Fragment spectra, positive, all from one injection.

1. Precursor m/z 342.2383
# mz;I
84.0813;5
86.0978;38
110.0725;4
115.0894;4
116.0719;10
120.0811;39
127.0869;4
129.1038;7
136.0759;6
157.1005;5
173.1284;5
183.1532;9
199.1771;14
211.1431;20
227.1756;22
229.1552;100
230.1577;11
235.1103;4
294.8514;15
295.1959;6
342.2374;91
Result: Small ions: 136.0759 C8H10NO+, 120.0811 C8H10N+, 84.0813 C5H10N+. Often a marker: 120.0811 (phenylalanine immonium); isomers are possible. Formula: undetermined. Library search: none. Eluted at 2.7 min.

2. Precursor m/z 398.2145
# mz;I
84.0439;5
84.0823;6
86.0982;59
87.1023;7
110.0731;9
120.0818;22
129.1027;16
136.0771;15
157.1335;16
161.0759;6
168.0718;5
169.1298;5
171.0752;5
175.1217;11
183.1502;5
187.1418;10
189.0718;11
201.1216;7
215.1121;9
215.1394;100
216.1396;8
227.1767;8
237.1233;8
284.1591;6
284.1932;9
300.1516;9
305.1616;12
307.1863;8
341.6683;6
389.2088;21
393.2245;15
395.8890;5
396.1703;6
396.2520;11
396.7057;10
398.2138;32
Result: Small ions: 129.1027 C6H13N2O+. Formula: undetermined. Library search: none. Eluted at 2.7 min.

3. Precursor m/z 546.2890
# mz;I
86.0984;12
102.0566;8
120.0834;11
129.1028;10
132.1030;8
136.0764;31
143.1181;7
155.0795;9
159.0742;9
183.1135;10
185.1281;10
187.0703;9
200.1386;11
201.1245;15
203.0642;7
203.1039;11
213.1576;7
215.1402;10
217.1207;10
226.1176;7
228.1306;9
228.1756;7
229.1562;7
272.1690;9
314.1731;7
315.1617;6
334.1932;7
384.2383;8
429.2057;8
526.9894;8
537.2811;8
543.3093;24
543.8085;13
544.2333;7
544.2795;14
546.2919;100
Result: Tentative composition C22H40N7O9+. This spectrum alone may not be enough to confirm it. Estimated probability 0.59. Eluted at 2.6 min.
Peaks: 129.1028 C6H13N2O+ | 132.1030 C6H14NO2+ | 136.0764 C8H10NO+ | 143.1181 C7H15N2O+ | 183.1135 C9H15N2O2+ | 187.0703 C5H9N5O3+• | 201.1245 C9H17N2O3+ | 215.1402 C10H19N2O3+ | 217.1207 C10H13N6+ | 228.1306 C5H18N5O5+ | 228.1756 C16H22N+ | 229.1562 C11H21N2O3+ | 546.2919 precursor

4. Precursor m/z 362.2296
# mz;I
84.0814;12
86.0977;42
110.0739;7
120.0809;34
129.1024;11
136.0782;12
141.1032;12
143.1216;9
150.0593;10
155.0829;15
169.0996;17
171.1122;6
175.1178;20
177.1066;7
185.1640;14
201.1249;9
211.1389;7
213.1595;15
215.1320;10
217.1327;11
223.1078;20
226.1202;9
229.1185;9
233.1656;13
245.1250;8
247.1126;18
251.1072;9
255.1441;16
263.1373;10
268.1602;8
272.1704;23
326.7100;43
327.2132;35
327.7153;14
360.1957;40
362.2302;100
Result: Small ions: 141.1032 C7H13N2O+, 129.1024 C6H13N2O+, 120.0809 C8H10N+, 84.0814 C5H10N+. Often a marker: 120.0809 (phenylalanine immonium), 84.0814 (lysine or pipecolate immonium); isomers are possible. Formula: undetermined. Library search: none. Eluted at 2.5 min.

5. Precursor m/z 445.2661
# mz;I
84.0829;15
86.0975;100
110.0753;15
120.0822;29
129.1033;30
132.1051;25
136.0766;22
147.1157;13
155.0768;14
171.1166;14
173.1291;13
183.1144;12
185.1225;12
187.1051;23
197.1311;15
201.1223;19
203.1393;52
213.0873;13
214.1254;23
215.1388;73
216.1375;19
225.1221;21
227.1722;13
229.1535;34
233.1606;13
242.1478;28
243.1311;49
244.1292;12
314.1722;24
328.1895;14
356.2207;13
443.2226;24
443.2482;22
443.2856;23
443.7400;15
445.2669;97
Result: Ion C20H37N4O7+, likely [M+H]+ of C20H36N4O7; structure open. Estimated probability 0.84. Eluted at 2.6 min.
Peaks: 86.0975 C5H12N+ | 129.1033 C6H13N2O+ | 136.0766 C8H10NO+ | 171.1166 C13H15+ | 173.1291 C8H17N2O2+ | 183.1144 C9H15N2O2+ | 203.1393 C9H19N2O3+ | 213.0873 C9H13N2O4+ | 215.1388 C10H19N2O3+ | 216.1375 C12H16N4+• | 243.1311 C6H19N4O6+ | 244.1292 C10H18N3O4+ | 314.1722 C14H24N3O5+ | 445.2669 precursor

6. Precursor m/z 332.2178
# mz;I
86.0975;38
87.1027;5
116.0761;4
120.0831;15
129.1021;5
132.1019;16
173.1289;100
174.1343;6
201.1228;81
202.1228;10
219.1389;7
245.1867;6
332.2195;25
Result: Ion C15H30N3O5+, likely [M+H]+ of C15H29N3O5; structure open. A better scan would help confirm this. Estimated probability 0.91. Eluted at 2.6 min.
Peaks: 86.0975 C5H12N+ | 129.1021 C6H13N2O+ | 132.1019 C6H14NO2+ | 173.1289 C8H17N2O2+ | 202.1228 C13H16NO+ | 219.1389 C14H19O2+ | 245.1867 C12H25N2O3+ loss of C3H5NO2 | 332.2195 precursor

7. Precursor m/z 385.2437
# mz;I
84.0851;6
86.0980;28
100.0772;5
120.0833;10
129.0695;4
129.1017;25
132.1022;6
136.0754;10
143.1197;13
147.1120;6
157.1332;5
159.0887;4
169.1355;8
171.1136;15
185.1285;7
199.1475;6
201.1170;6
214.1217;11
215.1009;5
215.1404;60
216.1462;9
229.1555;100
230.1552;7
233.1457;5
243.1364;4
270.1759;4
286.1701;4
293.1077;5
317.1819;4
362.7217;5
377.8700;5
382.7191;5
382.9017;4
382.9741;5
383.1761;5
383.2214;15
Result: Ion C18H33N4O5+, likely [M+H]+ of C18H32N4O5; structure open. Likely class: Polypeptides. A better scan would help confirm this. Estimated probability 0.87. Eluted at 2.6 min.
Peaks: 129.0695 C10H9+ | 132.1022 C6H14NO2+ | 136.0754 C8H10NO+ | 157.1332 C8H17N2O+ | 159.0887 C5H11N4O2+ | 171.1136 C8H15N2O2+ | 185.1285 C9H17N2O2+ | 215.1404 C10H19N2O3+ | 229.1555 C11H21N2O3+ | 230.1552 C15H20NO+ | 317.1819 C13H25N4O5+ loss of C5H8

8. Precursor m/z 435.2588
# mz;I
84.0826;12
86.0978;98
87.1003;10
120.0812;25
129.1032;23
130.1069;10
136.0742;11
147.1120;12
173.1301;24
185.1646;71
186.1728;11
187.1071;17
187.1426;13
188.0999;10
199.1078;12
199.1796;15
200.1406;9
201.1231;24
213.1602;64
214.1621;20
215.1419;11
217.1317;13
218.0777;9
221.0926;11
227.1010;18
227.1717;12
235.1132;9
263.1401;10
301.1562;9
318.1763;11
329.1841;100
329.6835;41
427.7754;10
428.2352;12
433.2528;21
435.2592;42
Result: Small ions: 129.1032 C6H13N2O+, 120.0812 C8H10N+. Often a marker: 120.0812 (phenylalanine immonium); isomers are possible. Formula: undetermined. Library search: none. Eluted at 2.5 min.

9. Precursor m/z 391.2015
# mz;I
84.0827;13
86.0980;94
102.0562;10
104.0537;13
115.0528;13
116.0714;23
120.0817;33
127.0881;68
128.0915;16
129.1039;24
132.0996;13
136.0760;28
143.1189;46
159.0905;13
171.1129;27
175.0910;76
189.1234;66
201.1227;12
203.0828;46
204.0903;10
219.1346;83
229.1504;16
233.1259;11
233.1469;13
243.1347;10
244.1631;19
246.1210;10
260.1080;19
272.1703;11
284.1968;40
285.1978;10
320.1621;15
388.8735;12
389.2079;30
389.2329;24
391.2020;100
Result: Ion C16H31N4O5S+, likely [M+H]+ of C16H30N4O5S; structure open. Estimated probability 0.75. Eluted at 2.5 min.
Peaks: 102.0562 C4H8NO2+ | 104.0537 C4H10NS+ | 116.0714 C5H10NO2+ | 120.0817 C8H10N+ | 136.0760 C8H10NO+ | 143.1189 C7H15N2O+ | 171.1129 C8H15N2O2+ | 175.0910 C7H15N2OS+ | 189.1234 C8H17N2O3+ | 203.0828 C11H11N2O2+ | 204.0903 C11H12N2O2+• | 219.1346 C9H19N2O4+ | 233.1259 C8H17N4O4+ | 243.1347 C11H19N2O4+ | 260.1080 C10H18N3O3S+ | 284.1968 C14H26N3O3+ | 391.2020 precursor
Ranked candidates for C16H30N4O5S [M+H]+: CCC(C)C(NC(=O)CNC(=O)C(CCSC)NC(=O)C(C)N)C(=O)O (in silico) (6%) | CCC(C)C(NC(=O)CNC(=O)C(CCSC)NC(=O)CCN)C(=O)O (6%) | none of these (88%)

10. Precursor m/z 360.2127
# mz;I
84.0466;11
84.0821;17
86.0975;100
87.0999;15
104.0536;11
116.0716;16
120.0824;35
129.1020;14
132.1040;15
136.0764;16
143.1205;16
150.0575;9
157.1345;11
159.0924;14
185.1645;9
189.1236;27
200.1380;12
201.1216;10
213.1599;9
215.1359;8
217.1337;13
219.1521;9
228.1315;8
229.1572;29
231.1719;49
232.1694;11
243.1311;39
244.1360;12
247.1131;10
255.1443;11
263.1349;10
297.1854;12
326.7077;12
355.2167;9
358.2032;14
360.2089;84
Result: Mass differences fit C8H13NO5 to 157.1345. Small ions: 159.0924 C10H11N2+, 157.1345 C8H17N2O+, 136.0764 C8H10NO+, 116.0716 C5H10NO2+. Often a marker: 136.0764 (tyrosine immonium); isomers are possible. Formula: undetermined. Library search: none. Eluted at 2.5 min.

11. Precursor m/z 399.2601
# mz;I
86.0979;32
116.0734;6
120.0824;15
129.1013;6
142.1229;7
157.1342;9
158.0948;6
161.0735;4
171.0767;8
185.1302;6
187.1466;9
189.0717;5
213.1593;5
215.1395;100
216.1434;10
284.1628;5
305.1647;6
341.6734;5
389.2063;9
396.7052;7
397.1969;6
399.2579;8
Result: Tentative composition C19H35N4O5+. A better scan would help confirm this. Estimated probability 0.79. Eluted at 2.6 min.
Peaks: 142.1229 C8H16NO+ | 157.1342 C8H17N2O+ | 171.0767 C7H11N2O3+ | 215.1395 C10H19N2O3+ | 399.2579 precursor

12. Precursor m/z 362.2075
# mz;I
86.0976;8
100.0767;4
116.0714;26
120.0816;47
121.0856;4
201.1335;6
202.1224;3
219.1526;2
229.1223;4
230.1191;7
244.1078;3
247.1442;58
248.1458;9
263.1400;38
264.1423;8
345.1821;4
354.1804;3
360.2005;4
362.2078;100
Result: Tentatively Val-Phe-Pro, CC(C)C(N)C(=O)NC(Cc1ccccc1)C(=O)N1CCCC1C(=O)O or a related isomer (C19H27N3O4, [M+H]+). Estimated probability 0.51. Eluted at 2.7 min.
Peaks: 86.0976 C5H12N+ | 100.0767 C5H10NO+ | 116.0714 C5H10NO2+ | 120.0816 C8H10N+ | 202.1224 C13H16NO+ | 229.1223 C15H17O2+ | 230.1191 C14H16NO2+ | 247.1442 C14H19N2O2+ | 263.1400 C14H19N2O3+ loss of C5H9NO | 345.1821 C19H25N2O4+ loss of NH3 | 362.2078 precursor

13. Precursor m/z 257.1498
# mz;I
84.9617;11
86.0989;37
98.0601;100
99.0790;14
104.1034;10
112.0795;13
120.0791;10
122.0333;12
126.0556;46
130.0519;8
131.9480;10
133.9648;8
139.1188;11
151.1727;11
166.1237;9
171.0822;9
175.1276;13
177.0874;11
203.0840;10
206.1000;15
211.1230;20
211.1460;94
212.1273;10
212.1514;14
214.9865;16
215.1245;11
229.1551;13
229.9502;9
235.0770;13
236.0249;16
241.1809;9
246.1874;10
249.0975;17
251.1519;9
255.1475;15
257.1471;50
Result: Mass differences fit CO to 229.1551, CH2O2 to 211.1460. Small ions: 166.1237 C10H16NO+, 126.0556 C6H8NO2+, 98.0601 C5H8NO+. Formula: undetermined. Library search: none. Eluted at 2.6 min.

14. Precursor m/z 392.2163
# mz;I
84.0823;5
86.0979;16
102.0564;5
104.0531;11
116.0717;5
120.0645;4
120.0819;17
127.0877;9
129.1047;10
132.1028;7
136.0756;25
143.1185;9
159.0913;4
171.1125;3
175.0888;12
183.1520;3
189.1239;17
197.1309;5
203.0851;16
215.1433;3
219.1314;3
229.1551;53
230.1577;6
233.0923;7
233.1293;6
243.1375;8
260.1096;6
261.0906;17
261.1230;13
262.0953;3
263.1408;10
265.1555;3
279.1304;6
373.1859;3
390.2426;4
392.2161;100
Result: Small ions: 143.1185 C7H15N2O+, 132.1028 C6H14NO2+. Formula: undetermined. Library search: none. Eluted at 2.5 min.

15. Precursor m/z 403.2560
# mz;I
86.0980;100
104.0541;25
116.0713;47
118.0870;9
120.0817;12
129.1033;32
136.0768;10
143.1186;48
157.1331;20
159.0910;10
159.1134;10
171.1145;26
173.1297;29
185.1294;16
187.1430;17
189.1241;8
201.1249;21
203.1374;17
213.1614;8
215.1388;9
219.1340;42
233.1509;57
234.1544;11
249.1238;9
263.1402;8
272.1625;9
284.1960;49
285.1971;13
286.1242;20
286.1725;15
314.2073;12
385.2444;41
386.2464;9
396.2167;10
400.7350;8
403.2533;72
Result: Small ions: 159.1134 C7H15N2O2+, 143.1186 C7H15N2O+, 120.0817 C8H10N+, 118.0870 C5H12NO2+, 116.0713 C5H10NO2+. Formula: undetermined. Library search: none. Eluted at 2.5 min.

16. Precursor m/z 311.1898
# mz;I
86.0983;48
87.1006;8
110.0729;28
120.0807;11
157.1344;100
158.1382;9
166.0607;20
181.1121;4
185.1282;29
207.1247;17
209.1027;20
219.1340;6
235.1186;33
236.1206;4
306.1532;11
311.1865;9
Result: Small ions: 157.1344 C8H17N2O+, 120.0807 C8H10N+. Formula: undetermined. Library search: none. Eluted at 2.5 min.

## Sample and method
Sample origin: Mus musculus
Instrument: maXis
Sample metadata: genotype: wild type; health: NASH, obesity, HCC; extract: ethanol-water (9:1); material: feces; antibiotics: none; method: reverse phase C18, ESI positive, maXis Impact HD; treatment: high-fat diet; strain: C57Bl/6; time: 11 months
Project: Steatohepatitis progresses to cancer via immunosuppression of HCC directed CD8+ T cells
